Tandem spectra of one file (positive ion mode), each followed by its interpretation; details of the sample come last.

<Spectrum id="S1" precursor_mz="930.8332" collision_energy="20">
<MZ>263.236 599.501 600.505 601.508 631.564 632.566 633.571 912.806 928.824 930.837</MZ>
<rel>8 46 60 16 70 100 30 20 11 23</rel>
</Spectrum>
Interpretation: Ion formula C59H110NO6+; adduct and structure open. The selected precursor is its M+2 isotope peak. tR 9.5 min.

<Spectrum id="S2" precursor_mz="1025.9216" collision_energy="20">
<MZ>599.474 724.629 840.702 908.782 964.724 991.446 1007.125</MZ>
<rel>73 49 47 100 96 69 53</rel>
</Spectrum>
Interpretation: Ion formula C65H121N2O6+; adduct and structure open. Another ion of the same compound would help confirm this. tR 10.5 min.

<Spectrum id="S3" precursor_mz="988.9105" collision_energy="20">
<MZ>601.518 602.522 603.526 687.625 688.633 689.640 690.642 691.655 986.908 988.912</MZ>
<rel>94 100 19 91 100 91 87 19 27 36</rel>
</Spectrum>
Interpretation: Ion formula C63H120NO6+; adduct and structure open. The selected precursor is its M+2 isotope peak. (p = 0.97). tR 10.8 min.

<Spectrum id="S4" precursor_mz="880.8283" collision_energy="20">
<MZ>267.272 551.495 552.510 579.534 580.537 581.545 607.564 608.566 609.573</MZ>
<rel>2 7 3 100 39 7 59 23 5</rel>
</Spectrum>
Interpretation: Best ion formula, uncertain: C55H110NO6+. (p = 0.59). tR 10.1 min.
Peak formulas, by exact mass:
- 579.534: C37H71O4+
- 607.564: C39H75O4+

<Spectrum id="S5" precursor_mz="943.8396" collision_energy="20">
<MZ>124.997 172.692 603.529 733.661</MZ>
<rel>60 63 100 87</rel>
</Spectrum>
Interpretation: Ion formula C59H111N2O6+; adduct and structure open. Another ion of the same compound would help confirm this. (p = 0.98). tR 9.3 min.
Peak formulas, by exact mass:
- 603.529: C34H71N2O6+
- 733.661: C46H87NO5+•

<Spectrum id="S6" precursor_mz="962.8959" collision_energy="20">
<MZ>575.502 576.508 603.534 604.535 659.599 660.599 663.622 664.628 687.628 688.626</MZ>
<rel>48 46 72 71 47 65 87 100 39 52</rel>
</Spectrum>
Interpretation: Ion formula C61H118NO6+; adduct and structure open. The selected precursor is its M+2 isotope peak. (p = 0.96). tR 10.8 min.

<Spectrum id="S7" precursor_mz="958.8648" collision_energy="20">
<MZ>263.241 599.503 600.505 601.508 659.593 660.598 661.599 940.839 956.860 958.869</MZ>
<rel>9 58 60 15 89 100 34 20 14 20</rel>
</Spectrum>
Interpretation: Ion formula C61H114NO6+; adduct and structure open. The selected precursor is its M+2 isotope peak. (p = 0.94). tR 10.0 min.

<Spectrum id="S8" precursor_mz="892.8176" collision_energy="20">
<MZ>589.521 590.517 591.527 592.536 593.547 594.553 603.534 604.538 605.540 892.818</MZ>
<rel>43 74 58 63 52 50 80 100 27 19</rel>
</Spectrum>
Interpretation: Ion formula C56H108NO6+; adduct and structure open. The selected precursor is its M+2 isotope peak. (p = 0.92). tR 9.5 min.

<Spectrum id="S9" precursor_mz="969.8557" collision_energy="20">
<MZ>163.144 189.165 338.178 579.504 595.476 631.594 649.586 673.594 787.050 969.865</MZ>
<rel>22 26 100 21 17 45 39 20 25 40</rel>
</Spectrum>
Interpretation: Ion formula C61H113N2O6+; adduct and structure open. Another ion of the same compound would help confirm this. tR 9.5 min.

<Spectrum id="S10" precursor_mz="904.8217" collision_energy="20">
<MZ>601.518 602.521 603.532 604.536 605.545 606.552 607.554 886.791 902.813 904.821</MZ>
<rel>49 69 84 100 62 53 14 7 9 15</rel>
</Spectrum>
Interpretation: Ion formula C57H108NO6+; adduct and structure open. The selected precursor is its M+2 isotope peak. tR 9.3 min.

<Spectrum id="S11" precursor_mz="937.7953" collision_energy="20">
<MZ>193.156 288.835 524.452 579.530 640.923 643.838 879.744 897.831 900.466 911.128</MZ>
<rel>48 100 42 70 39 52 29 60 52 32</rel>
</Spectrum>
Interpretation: Ion formula C59H105N2O6+; adduct and structure open. Another ion of the same compound would help confirm this. Some main peaks are unassigned, so the spectrum may be mixed. tR 8.3 min.

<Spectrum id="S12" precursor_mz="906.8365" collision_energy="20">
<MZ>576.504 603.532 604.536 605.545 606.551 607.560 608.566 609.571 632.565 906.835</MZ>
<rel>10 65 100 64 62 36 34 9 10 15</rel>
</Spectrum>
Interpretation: Ion formula C57H110NO6+; adduct and structure open. The selected precursor is its M+2 isotope peak. tR 9.7 min.

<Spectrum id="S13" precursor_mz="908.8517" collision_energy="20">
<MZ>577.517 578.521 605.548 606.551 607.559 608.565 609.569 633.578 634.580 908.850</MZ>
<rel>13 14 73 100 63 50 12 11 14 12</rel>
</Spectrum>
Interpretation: Ion formula C57H112NO6+; adduct and structure open. The selected precursor is its M+2 isotope peak. tR 10.1 min.

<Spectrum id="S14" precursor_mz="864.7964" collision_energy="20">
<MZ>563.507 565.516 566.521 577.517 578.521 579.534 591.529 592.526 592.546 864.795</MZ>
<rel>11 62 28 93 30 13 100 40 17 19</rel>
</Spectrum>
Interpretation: Ion formula C54H106NO6+; adduct and structure open. Likely class: Glycerolipids. (p = 1.00). tR 9.4 min.
Peak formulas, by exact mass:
- 563.507: C36H67O4+
- 565.516: C36H69O4+
- 577.517: C37H69O4+
- 579.534: C37H71O4+
- 592.526: C37H70NO4+
- 864.795: C54H106NO6+ precursor

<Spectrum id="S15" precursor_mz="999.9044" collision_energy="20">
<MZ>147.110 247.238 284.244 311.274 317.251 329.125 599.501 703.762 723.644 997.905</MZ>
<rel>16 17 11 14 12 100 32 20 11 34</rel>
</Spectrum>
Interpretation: Ion formula C63H119N2O6+; adduct and structure open. Another ion of the same compound would help confirm this. tR 10.4 min.

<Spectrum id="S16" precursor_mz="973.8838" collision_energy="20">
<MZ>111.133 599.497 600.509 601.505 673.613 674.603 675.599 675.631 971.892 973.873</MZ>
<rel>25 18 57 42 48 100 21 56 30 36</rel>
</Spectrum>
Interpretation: Ion formula C61H117N2O6+; adduct and structure open. Another ion of the same compound would help confirm this. (p = 0.93). tR 10.3 min.
Peak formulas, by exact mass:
- 599.497: C34H67N2O6+
- 601.505: C38H67NO4+•
- 675.599: C42H79N2O4+
- 675.631: C44H83O4+

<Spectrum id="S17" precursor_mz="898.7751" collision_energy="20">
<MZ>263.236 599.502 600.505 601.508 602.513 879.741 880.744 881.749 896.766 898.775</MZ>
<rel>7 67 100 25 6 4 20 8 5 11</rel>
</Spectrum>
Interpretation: Ion formula C57H102NO6+; adduct and structure open. The selected precursor is its M+2 isotope peak. (p = 0.97). tR 8.2 min.

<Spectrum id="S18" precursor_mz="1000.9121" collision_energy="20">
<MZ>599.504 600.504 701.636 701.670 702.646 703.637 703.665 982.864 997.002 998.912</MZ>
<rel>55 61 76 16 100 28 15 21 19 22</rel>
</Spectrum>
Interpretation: Ion formula C64H120NO6+; adduct and structure open. The selected precursor is its M+2 isotope peak. tR 10.7 min.

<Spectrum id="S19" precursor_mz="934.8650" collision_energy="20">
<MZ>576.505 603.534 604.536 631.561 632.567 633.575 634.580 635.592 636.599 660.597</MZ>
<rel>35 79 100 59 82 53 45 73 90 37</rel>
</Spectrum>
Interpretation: Ion formula C59H114NO6+; adduct and structure open. The selected precursor is its M+2 isotope peak. tR 10.2 min.

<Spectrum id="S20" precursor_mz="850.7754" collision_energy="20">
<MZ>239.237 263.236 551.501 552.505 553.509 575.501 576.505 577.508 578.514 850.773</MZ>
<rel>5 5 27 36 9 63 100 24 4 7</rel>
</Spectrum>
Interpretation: Ion formula C53H102NO6+; adduct and structure open. The selected precursor is its M+2 isotope peak. tR 8.8 min.

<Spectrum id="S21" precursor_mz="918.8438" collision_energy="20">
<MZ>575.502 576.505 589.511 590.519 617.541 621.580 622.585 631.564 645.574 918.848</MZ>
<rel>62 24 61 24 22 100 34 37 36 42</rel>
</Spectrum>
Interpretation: Ion formula C58H112NO6+; adduct and structure open. A better scan would help confirm this. (p = 0.93). tR 10.0 min.
Peak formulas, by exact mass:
- 575.502: C37H67O4+
- 617.541: C39H71NO4+•
- 621.580: C40H77O4+
- 631.564: C41H75O4+
- 645.574: C41H75NO4+•
- 918.848: C58H112NO6+ precursor

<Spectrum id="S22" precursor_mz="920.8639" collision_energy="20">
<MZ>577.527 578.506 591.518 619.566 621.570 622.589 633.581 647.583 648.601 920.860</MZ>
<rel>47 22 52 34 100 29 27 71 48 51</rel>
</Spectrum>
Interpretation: Best ion formula, uncertain: C58H114NO6+. (p = 0.83). tR 10.4 min.
Peak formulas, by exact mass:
- 591.518: C37H69NO4+•
- 619.566: C40H75O4+
- 633.581: C41H77O4+
- 647.583: C41H77NO4+•
- 920.860: C58H114NO6+ precursor

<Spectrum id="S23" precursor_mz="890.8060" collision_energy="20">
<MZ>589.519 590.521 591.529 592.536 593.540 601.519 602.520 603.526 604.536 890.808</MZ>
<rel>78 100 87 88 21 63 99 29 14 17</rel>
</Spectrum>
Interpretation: Ion formula C56H106NO6+; adduct and structure open. The selected precursor is its M+2 isotope peak. tR 9.1 min.

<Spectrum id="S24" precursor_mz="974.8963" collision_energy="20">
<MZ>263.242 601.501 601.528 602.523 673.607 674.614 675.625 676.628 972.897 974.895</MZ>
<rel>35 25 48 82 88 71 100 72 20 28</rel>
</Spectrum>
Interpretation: Ion formula C62H118NO6+; adduct and structure open. The selected precursor is its M+2 isotope peak. (p = 0.96). tR 10.6 min.

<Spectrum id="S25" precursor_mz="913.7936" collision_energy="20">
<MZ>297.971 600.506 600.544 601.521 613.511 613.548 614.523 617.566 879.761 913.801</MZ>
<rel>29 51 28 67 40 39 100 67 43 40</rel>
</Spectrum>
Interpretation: Best ion formula, uncertain: C57H105N2O6+. Another ion of the same compound would help confirm this. (p = 0.58). tR 8.4 min.
Peak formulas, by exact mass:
- 601.521: C39H69O4+
- 613.511: C35H69N2O6+
- 613.548: C36H73N2O5+
- 617.566: C39H73N2O3+
- 879.761: C56H99N2O5+ (loss of CH6O)
- 913.801: C57H105N2O6+ precursor

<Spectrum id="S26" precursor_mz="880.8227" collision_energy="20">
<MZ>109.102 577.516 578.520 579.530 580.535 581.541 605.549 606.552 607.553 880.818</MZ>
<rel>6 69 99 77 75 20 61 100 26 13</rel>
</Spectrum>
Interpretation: Ion formula C55H108NO6+; adduct and structure open. The selected precursor is its M+2 isotope peak. tR 9.6 min.

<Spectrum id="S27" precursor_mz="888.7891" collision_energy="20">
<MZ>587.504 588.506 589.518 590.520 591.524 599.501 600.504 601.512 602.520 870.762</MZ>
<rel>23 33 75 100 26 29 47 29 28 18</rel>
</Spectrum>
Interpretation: Ion formula C56H104NO6+; adduct and structure open. The selected precursor is its M+2 isotope peak. tR 8.7 min.

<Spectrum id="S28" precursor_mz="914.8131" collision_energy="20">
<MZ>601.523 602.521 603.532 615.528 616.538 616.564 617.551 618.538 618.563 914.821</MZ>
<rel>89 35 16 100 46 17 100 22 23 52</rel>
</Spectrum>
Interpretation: Ion formula C58H108NO6+; adduct and structure open. (p = 0.99). tR 9.1 min.
Peak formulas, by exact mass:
- 601.523: C39H69O4+
- 603.532: C39H71O4+
- 616.538: C40H72O4+•
- 616.564: C40H74NO3+
- 617.551: C40H73O4+
- 618.563: C36H76NO6+
- 914.821: C58H108NO6+ precursor

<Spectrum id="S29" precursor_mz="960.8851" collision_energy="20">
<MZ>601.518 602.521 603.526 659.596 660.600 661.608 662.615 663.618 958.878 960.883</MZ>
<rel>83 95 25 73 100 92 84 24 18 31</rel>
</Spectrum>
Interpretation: Ion formula C61H116NO6+; adduct and structure open. The selected precursor is its M+2 isotope peak. tR 10.3 min.

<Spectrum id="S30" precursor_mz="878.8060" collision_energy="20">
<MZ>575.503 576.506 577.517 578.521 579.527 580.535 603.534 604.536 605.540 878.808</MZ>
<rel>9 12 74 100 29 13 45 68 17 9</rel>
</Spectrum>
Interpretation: Ion formula C55H106NO6+; adduct and structure open. The selected precursor is its M+2 isotope peak. tR 9.2 min.

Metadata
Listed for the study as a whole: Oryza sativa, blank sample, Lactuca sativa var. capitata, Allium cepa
Mass spectrometer: Waters Xevo G2 Q-Tof
Sample: tissue: seed; organism: Cucurbita maxima
Data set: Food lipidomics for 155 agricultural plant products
